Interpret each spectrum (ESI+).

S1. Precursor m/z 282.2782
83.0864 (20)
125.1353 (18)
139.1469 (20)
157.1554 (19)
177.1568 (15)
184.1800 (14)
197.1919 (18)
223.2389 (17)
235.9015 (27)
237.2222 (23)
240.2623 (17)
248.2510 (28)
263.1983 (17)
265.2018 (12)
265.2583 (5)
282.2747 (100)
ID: Small ions: 139.1469 C10H19+, 83.0864 C6H11+. It comes off at 8.4 min.

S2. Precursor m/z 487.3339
120.9954 (5)
211.0874 (5)
226.0967 (4)
263.0844 (28)
264.1049 (4)
265.0435 (7)
319.1465 (31) (C18H24O3P+)
321.1099 (7)
322.1022 (4)
375.2090 (70) (C22H32O3P+)
376.2177 (13) (C22H33O3P+•)
377.1686 (10)
407.7169 (4)
431.2698 (38) (C26H40O3P+ (C4H8 lost))
432.2743 (12)
433.2330 (13)
434.2234 (4)
443.3655 (4)
445.3217 (4)
484.4072 (7)
485.3520 (3)
487.3330 (100) (C30H48O3P+ (precursor))
ID: Likely formula C30H47O3P ([M+H]+, ion C30H48O3P+). Estimated probability 0.77. It comes off at 8.4 min.
Structure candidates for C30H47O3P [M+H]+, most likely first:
CCP(=O)(Oc1ccc(C(C)(C)C)cc1C(C)(C)C)Oc1ccc(C(C)(C)C)cc1C(C)(C)C (in silico), p=0.13
bis(2,4-ditert-butylphenyl) ethyl phosphite, CCOP(Oc1ccc(C(C)(C)C)cc1C(C)(C)C)Oc1ccc(C(C)(C)C)cc1C(C)(C)C, p=0.06
bis(2,4-ditert-butyl-6-methylphenyl) hydrogen phosphite, Cc1cc(C(C)(C)C)cc(C(C)(C)C)c1OP(O)Oc1c(C)cc(C(C)(C)C)cc1C(C)(C)C, p=0.04
other, p=0.77

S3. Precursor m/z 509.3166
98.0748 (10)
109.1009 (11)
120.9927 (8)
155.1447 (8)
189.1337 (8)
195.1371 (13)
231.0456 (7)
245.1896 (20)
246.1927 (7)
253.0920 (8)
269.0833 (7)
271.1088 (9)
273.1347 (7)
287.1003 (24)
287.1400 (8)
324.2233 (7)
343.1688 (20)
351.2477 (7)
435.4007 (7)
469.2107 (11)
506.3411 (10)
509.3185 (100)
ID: Ion formula probably C30H47NaO3P+. This ion alone may not settle the call. It comes off at 8.4 min.

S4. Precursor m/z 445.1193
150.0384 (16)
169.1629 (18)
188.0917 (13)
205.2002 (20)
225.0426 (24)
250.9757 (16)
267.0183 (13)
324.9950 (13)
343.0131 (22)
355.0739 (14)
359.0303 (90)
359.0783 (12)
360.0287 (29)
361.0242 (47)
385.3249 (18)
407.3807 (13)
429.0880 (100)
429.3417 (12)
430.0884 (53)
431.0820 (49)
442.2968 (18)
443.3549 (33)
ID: Likely siloxane background ion. This scan alone may not settle the call. Estimated probability 0.92. It comes off at 8.4 min.

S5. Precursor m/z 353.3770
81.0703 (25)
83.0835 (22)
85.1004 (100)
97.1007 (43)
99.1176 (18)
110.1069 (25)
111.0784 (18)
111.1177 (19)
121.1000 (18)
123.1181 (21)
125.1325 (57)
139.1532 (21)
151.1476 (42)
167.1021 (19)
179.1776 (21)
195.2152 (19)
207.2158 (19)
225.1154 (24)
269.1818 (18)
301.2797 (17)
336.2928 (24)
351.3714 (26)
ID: Ion formula probably C24H49O+. This scan alone may not settle the call. It comes off at 8.5 min.

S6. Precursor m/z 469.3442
185.0370 (3)
227.0849 (4)
245.0945 (16)
283.1403 (5)
284.1530 (4)
301.1562 (99) (C15H26O4P+)
302.1597 (22)
426.3503 (3)
467.3474 (3)
469.3474 (100) (C27H50O4P+ (precursor))
ID: Likely formula C27H49O4P ([M+H]+, ion C27H50O4P+). Estimated probability 0.78. It comes off at 8.5 min.
Structure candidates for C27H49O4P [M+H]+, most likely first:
CCCCCCCCCCCCOP(=O)(O)Cc1cc(C(C)(C)C)c(O)c(C(C)(C)C)c1, p=0.46
2,6-ditert-butyl-4-(dihexoxyphosphorylmethyl)phenol, CCCCCCOP(=O)(Cc1cc(C(C)(C)C)c(O)c(C(C)(C)C)c1)OCCCCCC, p=0.18
other, p=0.36

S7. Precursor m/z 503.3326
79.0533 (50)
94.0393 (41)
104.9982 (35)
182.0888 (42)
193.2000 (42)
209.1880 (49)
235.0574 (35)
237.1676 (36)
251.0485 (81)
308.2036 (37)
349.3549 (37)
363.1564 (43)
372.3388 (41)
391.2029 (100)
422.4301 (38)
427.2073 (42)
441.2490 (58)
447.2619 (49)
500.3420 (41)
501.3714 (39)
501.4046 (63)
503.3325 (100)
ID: Small ions: 94.0393 C4H4N3+. It comes off at 8.5 min.

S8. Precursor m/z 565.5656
281.2944 (11) (C18H37N2+)
282.2777 (55) (C18H36NO+)
283.2794 (10)
284.2860 (3)
299.3063 (11) (C18H39N2O+)
309.3245 (17) (C20H41N2+)
310.3112 (50) (C20H40NO+)
311.3144 (11)
327.1722 (2)
327.3378 (12) (C20H43N2O+)
328.3403 (5)
393.1640 (3)
563.4737 (2)
565.5649 (100) (C36H73N2O2+ (precursor))
ID: Likely N-[2-(hexadecanoylamino)ethyl]octadecanamide, CCCCCCCCCCCCCCCCCC(=O)NCCNC(=O)CCCCCCCCCCCCCCC or a close isomer (C36H72N2O2, [M+H]+). Estimated probability 0.72. It comes off at 8.5 min.
Structure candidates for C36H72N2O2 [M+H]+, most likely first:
N-[2-(hexadecanoylamino)ethyl]octadecanamide, CCCCCCCCCCCCCCCCCC(=O)NCCNC(=O)CCCCCCCCCCCCCCC, p=0.72
other, p=0.28

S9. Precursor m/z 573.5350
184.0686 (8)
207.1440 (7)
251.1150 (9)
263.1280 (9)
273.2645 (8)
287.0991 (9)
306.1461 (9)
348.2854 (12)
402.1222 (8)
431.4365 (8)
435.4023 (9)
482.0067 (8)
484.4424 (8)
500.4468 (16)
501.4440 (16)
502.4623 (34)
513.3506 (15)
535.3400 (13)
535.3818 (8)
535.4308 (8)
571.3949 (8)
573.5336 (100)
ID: Formula candidates: C37H69N2O2+ 0.09. It comes off at 8.6 min.

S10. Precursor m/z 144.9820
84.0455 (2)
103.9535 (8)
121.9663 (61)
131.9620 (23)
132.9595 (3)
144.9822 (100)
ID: Likely inorganic or metal-containing ion. Estimated probability 0.80. It comes off at 8.6 min.

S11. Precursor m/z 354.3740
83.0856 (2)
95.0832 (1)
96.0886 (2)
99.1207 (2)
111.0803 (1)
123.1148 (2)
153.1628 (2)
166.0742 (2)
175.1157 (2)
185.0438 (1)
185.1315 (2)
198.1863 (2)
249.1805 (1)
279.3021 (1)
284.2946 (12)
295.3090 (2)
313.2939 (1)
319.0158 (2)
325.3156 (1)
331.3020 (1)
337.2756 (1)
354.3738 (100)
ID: Likely formula C23H47NO ([M+H]+, ion C23H48NO+). It comes off at 8.6 min.

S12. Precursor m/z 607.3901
97.1009 (5) (C7H13+)
101.0714 (10)
203.0660 (4)
289.0978 (17) (C16H18O3P+)
294.0107 (4)
307.1116 (7) (C23H15O+)
363.1642 (7)
369.2174 (4) (C20H34O4P+)
383.1405 (28) (C22H24O4P+)
384.1410 (4)
419.2784 (4)
439.2009 (50) (C26H32O4P+)
440.2016 (7)
441.2017 (6)
495.2681 (72) (C30H40O4P+)
496.2715 (23)
497.2772 (6)
551.3296 (32) (C34H48O4P+ (C4H8 lost))
552.3334 (20) (C34H49O4P+•)
553.4363 (4)
604.4875 (5)
607.3938 (100) (C38H56O4P+ (precursor))
ID: Likely formula C38H55O4P ([M+H]+, ion C38H56O4P+). Likely class: Organic phosphoric acids and derivatives. Estimated probability 0.80. It comes off at 8.6 min.
Structure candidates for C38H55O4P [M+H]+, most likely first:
CC(C)(C)c1ccc(OP(=O)(Oc2ccc(C(C)(C)C)cc2C(C)(C)C)Oc2ccc(C(C)(C)C)cc2C(C)(C)C)cc1 (in silico), p=0.20
other, p=0.80

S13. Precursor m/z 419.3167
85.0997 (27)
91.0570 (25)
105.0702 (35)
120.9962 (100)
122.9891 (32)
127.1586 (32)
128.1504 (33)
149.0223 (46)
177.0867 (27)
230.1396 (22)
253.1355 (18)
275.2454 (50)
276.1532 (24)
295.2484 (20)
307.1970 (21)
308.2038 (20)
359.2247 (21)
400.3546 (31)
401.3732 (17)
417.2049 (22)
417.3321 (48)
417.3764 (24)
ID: Ion formula probably C26H43O4+. Much of the strong signal is not assigned to this ion. It comes off at 8.6 min.

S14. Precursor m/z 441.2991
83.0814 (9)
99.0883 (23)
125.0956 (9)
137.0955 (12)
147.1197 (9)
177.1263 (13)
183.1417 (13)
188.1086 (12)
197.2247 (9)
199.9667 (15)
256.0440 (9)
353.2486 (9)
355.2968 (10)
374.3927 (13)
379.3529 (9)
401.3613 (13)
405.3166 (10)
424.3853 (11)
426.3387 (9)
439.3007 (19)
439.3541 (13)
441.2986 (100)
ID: Ion formula probably C26H42NaO4+. This ion alone may not settle the call. It comes off at 8.6 min.

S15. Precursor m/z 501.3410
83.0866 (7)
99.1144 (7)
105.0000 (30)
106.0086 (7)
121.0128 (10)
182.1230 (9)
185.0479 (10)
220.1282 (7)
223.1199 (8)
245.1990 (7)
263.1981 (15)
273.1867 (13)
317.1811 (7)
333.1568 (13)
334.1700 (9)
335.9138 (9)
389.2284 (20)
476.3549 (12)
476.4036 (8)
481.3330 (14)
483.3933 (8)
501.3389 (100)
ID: Losses from the precursor: HF to 481.3330. Small ions: 83.0866 C6H11+. It comes off at 8.6 min.

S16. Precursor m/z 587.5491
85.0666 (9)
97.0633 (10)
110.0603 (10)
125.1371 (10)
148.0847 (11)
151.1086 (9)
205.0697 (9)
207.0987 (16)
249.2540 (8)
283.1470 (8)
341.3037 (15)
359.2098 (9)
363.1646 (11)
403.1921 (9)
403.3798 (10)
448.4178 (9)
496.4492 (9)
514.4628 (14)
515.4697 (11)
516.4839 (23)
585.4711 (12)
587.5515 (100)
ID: Composition C36H72N2NaO2+; not identified further. This ion alone may not settle the call. It comes off at 8.6 min.

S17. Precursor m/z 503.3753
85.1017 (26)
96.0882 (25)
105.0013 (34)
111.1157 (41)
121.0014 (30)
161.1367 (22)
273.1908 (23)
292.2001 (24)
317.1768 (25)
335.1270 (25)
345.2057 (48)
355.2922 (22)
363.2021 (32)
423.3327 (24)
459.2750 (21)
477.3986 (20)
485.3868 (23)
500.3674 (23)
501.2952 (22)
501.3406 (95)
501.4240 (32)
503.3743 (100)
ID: Ion formula probably C28H55O5S+. This scan alone may not settle the call. Much of the strong signal is not assigned to this ion. It comes off at 8.6 min.

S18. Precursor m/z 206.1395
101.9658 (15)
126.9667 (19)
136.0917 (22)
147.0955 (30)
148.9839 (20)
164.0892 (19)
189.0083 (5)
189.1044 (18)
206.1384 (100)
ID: Ion formula probably C9H20NO4+. This scan alone may not settle the call. It comes off at 8.6 min.

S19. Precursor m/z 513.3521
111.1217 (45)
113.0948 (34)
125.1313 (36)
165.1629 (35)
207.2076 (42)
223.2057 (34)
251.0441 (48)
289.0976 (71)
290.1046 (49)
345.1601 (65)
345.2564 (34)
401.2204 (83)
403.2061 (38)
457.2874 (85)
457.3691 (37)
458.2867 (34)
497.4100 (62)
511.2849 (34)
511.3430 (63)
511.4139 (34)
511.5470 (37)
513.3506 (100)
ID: Losses from the precursor: C4H8 to 457.2874. Small ions: 125.1313 C9H17+. It comes off at 8.6 min.

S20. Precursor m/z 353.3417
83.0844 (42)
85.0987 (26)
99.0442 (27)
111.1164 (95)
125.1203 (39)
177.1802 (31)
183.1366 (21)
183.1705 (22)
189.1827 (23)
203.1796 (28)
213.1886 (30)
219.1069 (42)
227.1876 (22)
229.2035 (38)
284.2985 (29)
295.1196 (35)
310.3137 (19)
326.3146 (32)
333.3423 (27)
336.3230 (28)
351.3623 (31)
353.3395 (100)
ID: Ion formula probably C23H45O2+. Much of the strong signal is not assigned to this ion. It comes off at 8.7 min.

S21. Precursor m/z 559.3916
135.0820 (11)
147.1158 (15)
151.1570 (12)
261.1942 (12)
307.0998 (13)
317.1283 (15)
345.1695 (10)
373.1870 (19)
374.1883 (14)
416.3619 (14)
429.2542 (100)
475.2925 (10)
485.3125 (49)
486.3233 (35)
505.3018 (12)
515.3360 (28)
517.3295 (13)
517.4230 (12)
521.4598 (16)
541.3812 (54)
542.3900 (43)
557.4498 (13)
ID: Losses from the precursor: H2O to 541.3812. Formula candidates: C36H51N2O3+ 0.25. It comes off at 8.7 min.

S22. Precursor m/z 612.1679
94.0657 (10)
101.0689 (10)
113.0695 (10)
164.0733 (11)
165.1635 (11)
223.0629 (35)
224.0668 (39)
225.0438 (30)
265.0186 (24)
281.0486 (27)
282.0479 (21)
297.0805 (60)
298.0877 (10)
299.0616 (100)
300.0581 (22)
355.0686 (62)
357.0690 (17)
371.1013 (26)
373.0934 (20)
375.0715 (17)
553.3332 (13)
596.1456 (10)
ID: Small ions: 165.1635 C12H21+, 94.0657 C6H8N+. It comes off at 8.7 min.

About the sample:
Species: Homo sapiens
Acquired on: maXis
Preparation in this study: Saliva extracted with methanol-water (4:1); reverse-phase C18 LC-MS/MS, positive electrospray ionisation, maXis QTOF; features processed with MZmine2 and GNPS.
Run details: clinical group: severe dental caries; material: saliva; dentition stage: Mixed; method: C18 reverse phase, ESI positive, maXis; extract: methanol-water (4:1)
Title: Children Saliva
